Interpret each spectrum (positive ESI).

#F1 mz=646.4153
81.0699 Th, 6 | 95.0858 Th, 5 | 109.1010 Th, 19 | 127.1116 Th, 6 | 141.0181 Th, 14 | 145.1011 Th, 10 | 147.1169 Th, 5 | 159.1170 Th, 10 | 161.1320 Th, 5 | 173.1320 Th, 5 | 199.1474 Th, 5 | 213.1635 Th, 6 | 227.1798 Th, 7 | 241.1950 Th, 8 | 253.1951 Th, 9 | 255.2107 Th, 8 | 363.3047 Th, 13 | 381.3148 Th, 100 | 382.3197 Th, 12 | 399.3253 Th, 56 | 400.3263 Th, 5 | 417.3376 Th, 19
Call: Ion C33H60NO11+, likely [M+NH4]+ of C33H56O11; structure open. Eluted at 280 s.

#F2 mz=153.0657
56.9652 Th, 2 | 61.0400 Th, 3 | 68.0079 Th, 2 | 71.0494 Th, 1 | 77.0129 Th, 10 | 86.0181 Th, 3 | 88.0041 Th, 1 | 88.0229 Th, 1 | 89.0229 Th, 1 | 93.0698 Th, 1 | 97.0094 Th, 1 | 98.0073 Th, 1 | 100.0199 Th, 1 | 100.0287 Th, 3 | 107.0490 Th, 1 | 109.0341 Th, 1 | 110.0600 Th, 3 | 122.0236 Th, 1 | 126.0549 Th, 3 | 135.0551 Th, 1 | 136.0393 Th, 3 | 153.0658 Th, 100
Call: [M+H]+ of C7H8N2O2, probably N1-Methyl-2-pyridone-5-carboxamide, Cn1cc(C(N)=O)ccc1=O. Eluted at 280 s.
Candidates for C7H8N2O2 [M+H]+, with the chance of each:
- N1-Methyl-2-pyridone-5-carboxamide, Cn1cc(C(N)=O)ccc1=O, p=0.86
- not listed, p=0.14
Assigned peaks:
- m/z 71.0494 C4H7O+ (loss of C3H2N2O)
- m/z 77.0129 C4HN2+ (loss of C3H8O2)
- m/z 110.0600 C6H8NO+ (loss of HNCO)
- m/z 122.0236 C6H4NO2+ (loss of CH5N)
- m/z 126.0549 C6H8NO2+ (loss of HCN)
- m/z 135.0551 C7H7N2O+ (loss of H2O)
- m/z 136.0393 C7H6NO2+ (loss of NH3)
- m/z 153.0658 precursor

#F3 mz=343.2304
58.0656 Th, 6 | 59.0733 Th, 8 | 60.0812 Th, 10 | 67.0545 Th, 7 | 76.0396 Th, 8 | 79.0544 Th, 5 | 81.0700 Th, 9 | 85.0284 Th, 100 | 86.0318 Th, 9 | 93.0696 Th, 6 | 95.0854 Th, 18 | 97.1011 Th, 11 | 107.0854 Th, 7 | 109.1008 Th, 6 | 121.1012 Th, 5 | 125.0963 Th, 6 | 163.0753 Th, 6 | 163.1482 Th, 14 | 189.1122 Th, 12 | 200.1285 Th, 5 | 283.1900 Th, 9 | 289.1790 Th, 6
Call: Best ion formula, uncertain: C18H32NO5+. What was isolated is the M+1 isotope of that ion. Eluted at 281 s.

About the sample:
Organism: Homo sapiens
Instrument: Q Exactive
Method: C18 RP-UHPLC, positive mode, Q Exactive
Material: urine
Data set: IIN - Seed Urine Data
